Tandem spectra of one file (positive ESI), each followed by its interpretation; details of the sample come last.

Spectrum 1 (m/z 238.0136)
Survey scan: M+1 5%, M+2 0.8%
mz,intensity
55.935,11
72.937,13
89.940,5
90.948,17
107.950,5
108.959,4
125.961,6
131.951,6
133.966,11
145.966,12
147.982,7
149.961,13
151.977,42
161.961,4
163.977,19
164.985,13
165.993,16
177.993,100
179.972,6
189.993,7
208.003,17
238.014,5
Reads as inorganic or metal-containing ion. (p = 0.80). tR 46 s. CE 40.

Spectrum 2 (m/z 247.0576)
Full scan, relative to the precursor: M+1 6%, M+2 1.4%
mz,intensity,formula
57.034,1,
75.044,2,
98.984,100,H4O4P+
116.995,2,
155.010,2,
173.021,43,C3H10O6P+ (C3H6O2 lost)
247.058,8,precursor
[M+H]+ of C6H15O8P, probably glycero-3-phospho-(1'-glycerol), O=P(O)(OCC(O)CO)OCC(O)CO. (p = 0.72). tR 56 s. CE 40.
Possible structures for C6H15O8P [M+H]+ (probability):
  glycero-3-phospho-(1'-glycerol), O=P(O)(OCC(O)CO)OCC(O)CO 0.72
  O=P(O)(OCC(O)CO)OC(CO)CO 0.04
  none of these 0.24

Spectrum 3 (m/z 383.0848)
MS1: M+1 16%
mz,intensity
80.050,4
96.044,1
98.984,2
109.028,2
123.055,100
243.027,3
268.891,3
Candidate ion formulas, none certain: C12H20N2O10P+ (score 0.52, explains 91%). If right, neutral C12H19N2O10P, [M+H]+. tR 59 s. CE 40.

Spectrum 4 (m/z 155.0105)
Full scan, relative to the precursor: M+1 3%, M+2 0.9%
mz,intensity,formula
57.034,8,C3H5O+ (H3PO4 lost)
98.984,100,H4O4P+ (C3H4O lost)
116.995,3,
155.011,11,precursor
The ion is C3H8O5P+. (p = 1.00). tR 63 s. CE 40.
Possible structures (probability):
  Glycerol 3-phosphate, O=P(O)(O)OCC(O)CO as [M+H-H2O]+ 0.30
  glycerol 1,2-cyclic phosphate, O=P1(O)OCC(CO)O1 as [M+H]+ 0.04
  none of these 0.66

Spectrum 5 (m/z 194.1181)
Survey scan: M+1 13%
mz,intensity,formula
50.979,1,
58.065,17,C3H8N+
59.073,1,
107.049,14,C7H7O+ (C4H9NO lost)
135.044,82,C8H7O2+ (C3H9N lost)
135.092,3,
149.060,2,
150.926,1,
170.914,8,
188.925,42,
194.118,100,precursor
[M]+ of C11H16NO2; best candidate, uncertain: (4-carboxyphenyl)methyl-trimethylazanium, C[N+](C)(C)Cc1ccc(C(=O)O)cc1. Class: Benzene and substituted derivatives. (p = 0.68). tR 64 s. CE 40.
Possible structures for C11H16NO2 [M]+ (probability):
  (4-carboxyphenyl)methyl-trimethylazanium, C[N+](C)(C)Cc1ccc(C(=O)O)cc1 0.68
  (3-carboxyphenyl)methyl-trimethylazanium, C[N+](C)(C)Cc1cccc(C(=O)O)c1 0.03
  none of these 0.29

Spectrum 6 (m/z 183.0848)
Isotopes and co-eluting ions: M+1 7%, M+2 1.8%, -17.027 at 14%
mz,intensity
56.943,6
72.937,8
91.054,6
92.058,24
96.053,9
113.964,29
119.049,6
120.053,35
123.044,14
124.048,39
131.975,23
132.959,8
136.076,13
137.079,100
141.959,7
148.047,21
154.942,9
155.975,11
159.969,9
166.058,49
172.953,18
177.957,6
The ion is C9H12NO3+. What was isolated is the M+1 isotope of that ion. tR 69 s. CE 40.

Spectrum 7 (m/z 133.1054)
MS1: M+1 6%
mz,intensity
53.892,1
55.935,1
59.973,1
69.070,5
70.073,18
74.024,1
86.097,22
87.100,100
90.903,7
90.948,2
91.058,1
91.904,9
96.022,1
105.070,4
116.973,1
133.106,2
The ion is C6H14NO2+. What was isolated is the M+1 isotope of that ion. tR 70 s. CE 40.

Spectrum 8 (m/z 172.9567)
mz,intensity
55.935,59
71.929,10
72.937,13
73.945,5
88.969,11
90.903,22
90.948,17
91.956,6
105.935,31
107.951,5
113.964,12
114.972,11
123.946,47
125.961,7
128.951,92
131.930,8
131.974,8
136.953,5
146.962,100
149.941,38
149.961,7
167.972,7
Reads as inorganic or metal-containing ion. (p = 0.80) The spectrum may be mixed. tR 70 s. CE 40.

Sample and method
Organism or sample type: Mus musculus
MS platform: Thermo Q Exactive HF hybrid Orbitrap
Time: 2 days
Method: positive mode, BEH C18
Treatment: room temperature control 23 C
Genotype: wild type
Material: brown adipose tissue
Project: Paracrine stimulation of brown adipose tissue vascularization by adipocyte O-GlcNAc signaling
